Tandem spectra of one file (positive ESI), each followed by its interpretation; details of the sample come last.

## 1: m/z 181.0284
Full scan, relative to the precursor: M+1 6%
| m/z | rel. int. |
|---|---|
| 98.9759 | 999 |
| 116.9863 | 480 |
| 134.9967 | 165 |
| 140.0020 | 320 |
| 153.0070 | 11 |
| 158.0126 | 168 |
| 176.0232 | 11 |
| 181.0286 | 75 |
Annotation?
Reads as calcium adduct ion (CaC6H9N2O2+). RT 11.5 min. Energy setting: 30.

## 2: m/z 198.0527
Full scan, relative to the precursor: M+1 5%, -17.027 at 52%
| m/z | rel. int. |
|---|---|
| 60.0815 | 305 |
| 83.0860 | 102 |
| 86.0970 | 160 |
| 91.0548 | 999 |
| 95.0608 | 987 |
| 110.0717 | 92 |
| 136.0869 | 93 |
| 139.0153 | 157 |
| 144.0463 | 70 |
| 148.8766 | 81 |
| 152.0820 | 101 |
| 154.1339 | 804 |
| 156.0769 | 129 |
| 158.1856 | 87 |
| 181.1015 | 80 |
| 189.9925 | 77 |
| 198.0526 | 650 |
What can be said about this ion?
Best ion formula, uncertain: C5H13NO5P+. This ion alone may not settle the call. RT 11.4 min. Energy setting: 30.

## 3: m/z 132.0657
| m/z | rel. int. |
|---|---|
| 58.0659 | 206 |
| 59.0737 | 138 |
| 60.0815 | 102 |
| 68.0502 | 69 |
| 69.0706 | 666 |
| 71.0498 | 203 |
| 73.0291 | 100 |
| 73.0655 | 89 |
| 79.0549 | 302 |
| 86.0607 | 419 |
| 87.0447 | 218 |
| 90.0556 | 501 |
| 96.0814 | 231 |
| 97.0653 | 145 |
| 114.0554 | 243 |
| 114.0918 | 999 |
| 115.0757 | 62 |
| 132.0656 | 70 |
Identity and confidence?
Likely formula C5H9NO3 ([M+H]+, ion C5H10NO3+). The spectrum may be mixed. RT 11.5 min. Energy setting: 30.

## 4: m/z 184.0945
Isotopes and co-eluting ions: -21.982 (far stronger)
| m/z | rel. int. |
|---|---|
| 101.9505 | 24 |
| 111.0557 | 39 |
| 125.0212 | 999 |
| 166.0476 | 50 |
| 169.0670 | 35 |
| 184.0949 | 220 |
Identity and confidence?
Tentatively Carnitine, C[N+](C)(C)CC(O)CC(=O)O (C7H15NO3, [M+Na]+). RT 11.3 min. Energy setting: 30.
Structure candidates for C7H16NO3 [M+Na]+, most likely first: Carnitine, C[N+](C)(C)CC(O)CC(=O)O 0.50 | something else 0.50
Fragment ions: 125.0212 C4H6NaO3+ loss of C3H9N | 184.0949 C7H15NNaO3+ (precursor)

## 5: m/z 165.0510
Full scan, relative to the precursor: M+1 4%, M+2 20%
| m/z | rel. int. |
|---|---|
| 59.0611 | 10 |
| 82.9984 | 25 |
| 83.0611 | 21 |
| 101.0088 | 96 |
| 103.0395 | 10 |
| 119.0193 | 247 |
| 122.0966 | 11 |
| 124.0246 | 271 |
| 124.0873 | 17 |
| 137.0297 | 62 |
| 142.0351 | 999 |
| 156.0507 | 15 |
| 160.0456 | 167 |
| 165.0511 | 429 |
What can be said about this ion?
Reads as magnesium adduct ion (MgC6H9N2O2+). RT 11.5 min. Energy setting: 30.

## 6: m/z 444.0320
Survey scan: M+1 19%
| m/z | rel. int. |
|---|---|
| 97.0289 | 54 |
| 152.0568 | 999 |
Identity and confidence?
[M+H]+ of C10H15N5O11P2, probably Guanosine diphosphate, Nc1nc(=O)c2ncn(C3OC(COP(=O)(O)OP(=O)(O)O)C(O)C3O)c2[nH]1. Likely class: Purine nucleotides. RT 11.3 min. Energy setting: 30.
Structure candidates for C10H15N5O11P2 [M+H]+, most likely first: Guanosine diphosphate, Nc1nc(=O)c2ncn(C3OC(COP(=O)(O)OP(=O)(O)O)C(O)C3O)c2[nH]1 0.74 | something else 0.26
Fragment ions: 97.0289 C5H5O2+

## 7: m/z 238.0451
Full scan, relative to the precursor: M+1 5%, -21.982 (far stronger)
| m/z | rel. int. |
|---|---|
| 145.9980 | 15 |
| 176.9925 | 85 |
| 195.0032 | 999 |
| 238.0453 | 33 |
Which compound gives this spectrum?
Tentatively glycerol-3-phosphoethanolamine, NCCOP(=O)(O)OCC(O)CO (C5H14NO6P, [M+Na]+). Likely class: Glycerophospholipids. RT 11.4 min. Energy setting: 30.
Structure candidates for C5H14NO6P [M+Na]+, most likely first: glycerol-3-phosphoethanolamine, NCCOP(=O)(O)OCC(O)CO 0.61 | something else 0.39
Fragment ions: 176.9925 C3H7NaO5P+ loss of C2H7NO | 195.0032 C3H9NaO6P+ loss of C2H5N | 238.0453 C5H14NNaO6P+ (precursor)

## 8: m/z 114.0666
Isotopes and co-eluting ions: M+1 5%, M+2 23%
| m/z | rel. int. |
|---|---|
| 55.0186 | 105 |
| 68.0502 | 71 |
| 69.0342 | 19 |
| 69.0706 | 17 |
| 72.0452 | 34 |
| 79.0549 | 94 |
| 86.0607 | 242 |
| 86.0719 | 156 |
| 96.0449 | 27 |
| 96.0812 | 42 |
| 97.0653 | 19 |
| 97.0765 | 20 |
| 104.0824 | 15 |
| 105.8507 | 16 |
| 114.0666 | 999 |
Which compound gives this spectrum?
Composition C4H8N3O+; not identified further. A better scan would help confirm this. RT 11.5 min. Energy setting: 30.

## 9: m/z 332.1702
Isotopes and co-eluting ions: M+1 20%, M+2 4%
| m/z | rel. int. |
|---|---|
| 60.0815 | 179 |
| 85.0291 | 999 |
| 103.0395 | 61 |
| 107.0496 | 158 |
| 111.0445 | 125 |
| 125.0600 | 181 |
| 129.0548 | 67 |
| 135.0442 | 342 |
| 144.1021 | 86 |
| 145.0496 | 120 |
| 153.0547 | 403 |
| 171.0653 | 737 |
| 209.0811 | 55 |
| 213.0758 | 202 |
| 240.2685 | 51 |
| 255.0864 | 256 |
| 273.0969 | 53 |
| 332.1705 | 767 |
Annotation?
A weak lead: CAR 8:2;O3, C15H25NO7, [M+H]+. RT 11.2 min. Energy setting: 30.
Fragment ions: 60.0815 C3H10N+ | 85.0291 C4H5O2+ | 103.0395 C4H7O3+ | 107.0496 C7H7O+ | 111.0445 C6H7O2+ | 125.0600 C7H9O2+ | 129.0548 C6H9O3+ | 135.0442 C8H7O2+ loss of C7H19NO5 | 144.1021 C7H14NO2+ loss of C8H12O5 | 145.0496 C6H9O4+ loss of C9H17NO3 | 153.0547 C8H9O3+ loss of C7H17NO4 | 171.0653 C8H11O4+ loss of C7H15NO3 | 213.0758 C10H13O5+ loss of C5H13NO2 | 255.0864 C12H15O6+ loss of C3H11NO | 273.0969 C12H17O7+ loss of C3H9N | 332.1705 C15H26NO7+ (precursor)

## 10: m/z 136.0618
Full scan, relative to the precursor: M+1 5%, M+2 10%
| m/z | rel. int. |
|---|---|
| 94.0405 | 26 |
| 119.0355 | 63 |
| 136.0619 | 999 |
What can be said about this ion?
Composition C5H6N5+; not identified further. Possibly formed in the source. RT 11.3 min. Energy setting: 30.
Fragment ions: 94.0405 C4H4N3+ loss of CH2N2 | 119.0355 C5H3N4+ loss of NH3 | 136.0619 C5H6N5+ (precursor)

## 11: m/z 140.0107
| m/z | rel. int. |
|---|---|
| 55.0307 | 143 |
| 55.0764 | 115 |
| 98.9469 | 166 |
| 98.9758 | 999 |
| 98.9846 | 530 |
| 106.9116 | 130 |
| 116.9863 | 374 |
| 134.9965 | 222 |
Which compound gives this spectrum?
Likely inorganic or metal-containing ion. RT 11.3 min. Energy setting: 30.

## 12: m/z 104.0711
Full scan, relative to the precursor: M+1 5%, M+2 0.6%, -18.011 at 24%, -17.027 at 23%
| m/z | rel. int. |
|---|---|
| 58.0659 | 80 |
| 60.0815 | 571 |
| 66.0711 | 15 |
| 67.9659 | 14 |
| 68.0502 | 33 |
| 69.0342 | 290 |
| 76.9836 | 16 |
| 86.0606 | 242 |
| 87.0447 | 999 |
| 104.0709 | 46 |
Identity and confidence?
[M+H]+ of C4H9NO2, probably gamma-Aminobutyric acid, NCCCC(=O)O. RT 11.4 min. Energy setting: 30.
Structure candidates for C4H9NO2 [M+H]+, most likely first: gamma-Aminobutyric acid, NCCCC(=O)O 0.72 | something else 0.28
Fragment ions: 58.0659 C3H8N+ loss of CH2O2 | 60.0815 C3H10N+ loss of CO2 | 69.0342 C4H5O+ loss of H2O + NH3 | 86.0606 C4H8NO+ loss of H2O | 87.0447 C4H7O2+ loss of NH3 | 104.0709 C4H10NO2+ (precursor)

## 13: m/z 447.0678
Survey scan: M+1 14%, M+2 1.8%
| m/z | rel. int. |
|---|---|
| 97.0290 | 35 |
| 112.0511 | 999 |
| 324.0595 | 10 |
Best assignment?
Likely Cdp-ethanolamine, NCCOP(=O)(O)OP(=O)(O)OCC1OC(n2ccc(N)nc2=O)C(O)C1O or a close isomer (C11H20N4O11P2, [M+H]+). Likely class: Pyrimidine nucleotides. RT 11.5 min. Energy setting: 30.
Structure candidates for C11H20N4O11P2 [M+H]+, most likely first: Cdp-ethanolamine, NCCOP(=O)(O)OP(=O)(O)OCC1OC(n2ccc(N)nc2=O)C(O)C1O 0.24 | something else 0.76
Fragment ions: 112.0511 C4H6N3O+

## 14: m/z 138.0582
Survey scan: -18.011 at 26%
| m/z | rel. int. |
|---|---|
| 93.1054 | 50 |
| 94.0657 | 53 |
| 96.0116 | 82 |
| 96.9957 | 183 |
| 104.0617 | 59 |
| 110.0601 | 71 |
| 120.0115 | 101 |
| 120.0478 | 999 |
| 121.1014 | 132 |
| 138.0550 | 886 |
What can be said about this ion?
Neutral losses: H2O to 120.0478. Ranked ion formulas (unconfirmed): C4H12NO2S+ 0.60. The first would be C4H11NO2S as [M+H]+. If C4H12NO2S+: main product ions: 120.0478 C4H10NOS+, 96.0116 CH6NO2S+. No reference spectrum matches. RT 11.5 min. Energy setting: 30.

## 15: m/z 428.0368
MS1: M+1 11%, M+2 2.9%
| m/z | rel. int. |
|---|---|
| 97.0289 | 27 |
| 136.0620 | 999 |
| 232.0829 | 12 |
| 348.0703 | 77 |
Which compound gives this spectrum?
Tentatively Adenosine 5'-diphosphate, Nc1ncnc2c1ncn2C1OC(COP(=O)(O)OP(=O)(O)O)C(O)C1O (C10H15N5O10P2, [M+H]+). Likely class: Purine nucleotides. RT 11.3 min. Energy setting: 30.
Structure candidates for C10H15N5O10P2 [M+H]+, most likely first: Adenosine 5'-diphosphate, Nc1ncnc2c1ncn2C1OC(COP(=O)(O)OP(=O)(O)O)C(O)C1O 0.69 | Adenosine 3',5'-diphosphate, Nc1ncnc2c1ncn2C1OC(COP(=O)(O)O)C(OP(=O)(O)O)C1O 0.05 | something else 0.26
Fragment ions: 136.0620 C5H6N5+ | 348.0703 C10H15N5O7P+ loss of HPO3

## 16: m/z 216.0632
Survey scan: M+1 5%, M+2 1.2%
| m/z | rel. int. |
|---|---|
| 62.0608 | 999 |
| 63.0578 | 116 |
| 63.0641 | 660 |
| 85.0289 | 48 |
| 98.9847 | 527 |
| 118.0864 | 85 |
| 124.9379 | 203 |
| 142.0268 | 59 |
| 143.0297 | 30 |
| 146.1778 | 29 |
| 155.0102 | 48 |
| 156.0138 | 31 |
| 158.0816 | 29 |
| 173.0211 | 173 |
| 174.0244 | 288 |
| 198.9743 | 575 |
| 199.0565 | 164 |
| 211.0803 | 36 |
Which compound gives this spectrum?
[M+H]+ of C5H14NO6P, probably glycerol-3-phosphoethanolamine, NCCOP(=O)(O)OCC(O)CO. Some main peaks are unassigned, so the spectrum may be mixed. RT 11.4 min. Energy setting: 30.

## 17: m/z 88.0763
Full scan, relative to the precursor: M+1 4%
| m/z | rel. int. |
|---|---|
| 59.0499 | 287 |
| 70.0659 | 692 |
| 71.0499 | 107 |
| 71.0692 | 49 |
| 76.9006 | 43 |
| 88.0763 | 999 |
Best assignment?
Likely formula C4H9NO ([M+H]+, ion C4H10NO+). RT 11.5 min. Energy setting: 30.
Structure candidates for C4H9NO [M+H]+, most likely first: 3-aminobut-3-en-2-ol, C=C(N)C(C)O 0.12 | 1-aminobut-3-en-1-ol, C=CCC(N)O 0.04 | 2-methylazetidin-2-ol, CC1(O)CCN1 0.04 | something else 0.80
Fragment ions: 59.0499 C3H7O+ loss of CH3N | 70.0659 C4H8N+ loss of H2O | 71.0499 C4H7O+ loss of NH3 | 88.0763 C4H10NO+ (precursor)

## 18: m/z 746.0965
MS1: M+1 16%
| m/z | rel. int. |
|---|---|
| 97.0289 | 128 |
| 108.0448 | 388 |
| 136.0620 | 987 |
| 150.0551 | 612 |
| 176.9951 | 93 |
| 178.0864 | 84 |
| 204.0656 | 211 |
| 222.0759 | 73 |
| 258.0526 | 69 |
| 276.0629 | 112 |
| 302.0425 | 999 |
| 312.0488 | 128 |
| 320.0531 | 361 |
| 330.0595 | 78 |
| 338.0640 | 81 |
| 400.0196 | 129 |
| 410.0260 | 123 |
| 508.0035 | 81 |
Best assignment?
Fragments with one fitting formula: 150.0551 C8H8NO2+, 136.0620 C5H6N5+, 108.0448 C6H6NO+, 97.0289 C5H5O2+. Possible markers: 136.0620 (protonated adenine). Formula: undetermined. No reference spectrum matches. RT 11.3 min. Energy setting: 30.

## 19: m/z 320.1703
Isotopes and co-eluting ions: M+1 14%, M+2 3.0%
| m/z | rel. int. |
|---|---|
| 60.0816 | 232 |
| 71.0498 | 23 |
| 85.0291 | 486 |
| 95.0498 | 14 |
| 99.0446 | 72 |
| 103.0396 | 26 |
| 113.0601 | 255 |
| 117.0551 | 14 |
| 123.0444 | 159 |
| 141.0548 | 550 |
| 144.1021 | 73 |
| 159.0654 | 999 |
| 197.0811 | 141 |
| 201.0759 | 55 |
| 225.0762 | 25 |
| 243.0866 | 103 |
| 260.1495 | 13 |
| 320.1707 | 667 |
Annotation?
Likely formula C14H25NO7 ([M+H]+, ion C14H26NO7+). Likely class: Fatty Acyls. RT 11.4 min. Energy setting: 30.
Fragment ions: 60.0816 C3H10N+ | 85.0291 C4H5O2+ | 99.0446 C5H7O2+ | 113.0601 C6H9O2+ | 123.0444 C7H7O2+ loss of C7H19NO5 | 141.0548 C7H9O3+ loss of C7H17NO4 | 144.1021 C7H14NO2+ loss of C7H12O5 | 159.0654 C7H11O4+ loss of C7H15NO3 | 201.0759 C9H13O5+ loss of C5H13NO2 | 243.0866 C11H15O6+ loss of C3H11NO | 320.1707 C14H26NO7+ (precursor)

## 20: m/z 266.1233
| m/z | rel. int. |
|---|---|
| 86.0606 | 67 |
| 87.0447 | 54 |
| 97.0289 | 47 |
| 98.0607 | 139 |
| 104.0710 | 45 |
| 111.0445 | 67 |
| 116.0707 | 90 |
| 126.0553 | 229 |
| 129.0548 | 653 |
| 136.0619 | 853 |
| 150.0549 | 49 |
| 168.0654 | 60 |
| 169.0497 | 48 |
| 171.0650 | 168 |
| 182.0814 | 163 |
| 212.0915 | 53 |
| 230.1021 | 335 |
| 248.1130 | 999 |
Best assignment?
Likely formula C10H19NO7 ([M+H]+, ion C10H20NO7+). The spectrum may be mixed. RT 11.4 min. Energy setting: 30.
Structure candidates for C10H19NO7 [M+H]+, most likely first: 1-[(3-carboxypropyl)amino]-1-deoxy-fructofuranose, O=C(O)CCCNCC1(O)OC(CO)C(O)C1O 0.18 | O=C(O)CCCNCC1(O)OCC(O)C(O)C1O 0.07 | O=CC(NCCCC(=O)O)C(O)C(O)C(O)CO (in silico) 0.04 | O=C(O)CCCNC1C(O)OC(CO)C(O)C1O 0.04 | something else 0.67
Fragment ions: 86.0606 C4H8NO+ loss of C6H12O6 | 87.0447 C4H7O2+ loss of C6H13NO5 | 97.0289 C5H5O2+ loss of C5H15NO5 | 98.0607 C5H8NO+ loss of C5H12O6 | 104.0710 C4H10NO2+ loss of C6H10O5 | 111.0445 C6H7O2+ loss of C4H13NO5 | 116.0707 C5H10NO2+ loss of C5H10O5 | 126.0553 C6H8NO2+ loss of C4H12O5 | 129.0548 C6H9O3+ loss of C4H11NO4 | 136.0619 C4H10NO4+ loss of C6H10O3 | 150.0549 C8H8NO2+ loss of C2H12O5 | 168.0654 C8H10NO3+ loss of C2H10O4 | 169.0497 C8H9O4+ loss of C2H11NO3 | 171.0650 C8H11O4+ loss of C2H9NO3 | 182.0814 C9H12NO3+ loss of CH8O4 | 212.0915 C10H14NO4+ loss of 3 H2O | 230.1021 C10H16NO5+ loss of 2 H2O | 248.1130 C10H18NO6+ loss of H2O

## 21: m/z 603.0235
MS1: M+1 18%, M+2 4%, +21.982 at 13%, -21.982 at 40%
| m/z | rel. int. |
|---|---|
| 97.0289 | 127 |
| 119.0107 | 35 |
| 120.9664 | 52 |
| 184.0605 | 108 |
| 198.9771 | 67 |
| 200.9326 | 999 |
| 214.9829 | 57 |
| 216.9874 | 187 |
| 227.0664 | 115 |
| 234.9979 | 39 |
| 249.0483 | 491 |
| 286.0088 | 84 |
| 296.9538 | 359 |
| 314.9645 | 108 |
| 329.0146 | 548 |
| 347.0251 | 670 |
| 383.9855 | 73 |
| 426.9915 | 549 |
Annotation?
Composition C15H22N2NaO18P2+; not identified further. Likely class: Pyrimidine nucleotides. RT 11.2 min. Energy setting: 30.
Fragment ions: 97.0289 C5H5O2+ | 184.0605 C8H10NO4+ | 198.9771 C5H5NaO5P+ | 216.9874 C5H7NaO6P+ | 227.0664 C9H11N2O5+

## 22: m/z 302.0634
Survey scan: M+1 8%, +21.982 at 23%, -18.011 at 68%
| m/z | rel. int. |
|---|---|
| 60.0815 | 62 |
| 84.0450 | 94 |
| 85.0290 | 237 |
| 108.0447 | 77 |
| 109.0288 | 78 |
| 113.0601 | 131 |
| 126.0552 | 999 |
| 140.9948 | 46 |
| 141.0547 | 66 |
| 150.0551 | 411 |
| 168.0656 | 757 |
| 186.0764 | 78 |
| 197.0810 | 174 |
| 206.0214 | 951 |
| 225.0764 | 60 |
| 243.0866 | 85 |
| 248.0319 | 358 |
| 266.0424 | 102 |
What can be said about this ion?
Tentatively N-Acetyl-D-Glucosamine 6-Phosphate, CC(=O)NC1C(O)OC(COP(=O)(O)O)C(O)C1O (C8H16NO9P, [M+H]+). RT 11.3 min. Energy setting: 30.
Structure candidates for C8H16NO9P [M+H]+, most likely first: N-Acetyl-D-Glucosamine 6-Phosphate, CC(=O)NC1C(O)OC(COP(=O)(O)O)C(O)C1O 0.59 | CC(=O)NC(C=O)C(O)C(O)C(O)COP(=O)(O)O 0.10 | CC(=O)C1(O)OC(COP(=O)(O)O)C(O)C(O)C1N 0.04 | something else 0.27
Fragment ions: 60.0815 C3H10N+ | 84.0450 C4H6NO+ | 85.0290 C4H5O2+ | 108.0447 C6H6NO+ loss of C2H11O8P | 109.0288 C6H5O2+ loss of C2H12NO7P | 113.0601 C6H9O2+ loss of C2H8NO7P | 126.0552 C6H8NO2+ loss of C2H9O7P | 140.9948 C2H6O5P+ loss of C6H11NO4 | 141.0547 C7H9O3+ loss of CH8NO6P | 150.0551 C8H8NO2+ loss of H9O7P | 206.0214 C6H9NO5P+ loss of C2H8O4 | 248.0319 C8H11NO6P+ loss of 3 H2O | 266.0424 C8H13NO7P+ loss of 2 H2O

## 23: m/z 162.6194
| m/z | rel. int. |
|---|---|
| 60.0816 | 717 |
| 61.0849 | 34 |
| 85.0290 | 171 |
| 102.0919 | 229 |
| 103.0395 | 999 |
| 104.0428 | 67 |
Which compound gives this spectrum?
Formula: undetermined. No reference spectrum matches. The spectrum may be mixed. RT 11.3 min. Energy setting: 30.

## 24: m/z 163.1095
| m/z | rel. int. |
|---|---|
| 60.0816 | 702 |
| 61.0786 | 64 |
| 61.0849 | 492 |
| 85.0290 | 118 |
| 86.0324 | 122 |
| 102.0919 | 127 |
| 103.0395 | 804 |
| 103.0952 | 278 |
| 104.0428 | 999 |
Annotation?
Fragments with one fitting formula: 103.0395 C4H7O3+, 102.0919 C5H12NO+. Formula: undetermined. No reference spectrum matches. The spectrum may be mixed. RT 11.2 min. Energy setting: 30.

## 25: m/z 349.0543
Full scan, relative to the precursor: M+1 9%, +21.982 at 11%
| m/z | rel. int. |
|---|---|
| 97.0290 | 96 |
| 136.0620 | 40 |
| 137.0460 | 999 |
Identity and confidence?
Tentatively Inosine-5'-monophosphate, O=c1nc[nH]c2c1ncn2C1OC(COP(=O)(O)O)C(O)C1O (C10H13N4O8P, [M+H]+). Likely class: Purine nucleotides. RT 11.3 min. Energy setting: 30.
Structure candidates for C10H13N4O8P [M+H]+, most likely first: Inosine-5'-monophosphate, O=c1nc[nH]c2c1ncn2C1OC(COP(=O)(O)O)C(O)C1O 0.68 | something else 0.32
Fragment ions: 97.0290 C5H5O2+ | 137.0460 C5H5N4O+

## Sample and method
Organism: Mus musculus
Instrument: Thermo Q Exactive HF-X Orbitrap
Study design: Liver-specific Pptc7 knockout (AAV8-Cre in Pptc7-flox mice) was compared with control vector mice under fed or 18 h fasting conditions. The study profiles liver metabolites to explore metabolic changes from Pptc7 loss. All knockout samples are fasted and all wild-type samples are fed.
This injection: material: Liver; genotype: wild type; treatment: fed (control); extract: acetonitrile/methanol/water 4/4/2; method: HILIC positive mode
Data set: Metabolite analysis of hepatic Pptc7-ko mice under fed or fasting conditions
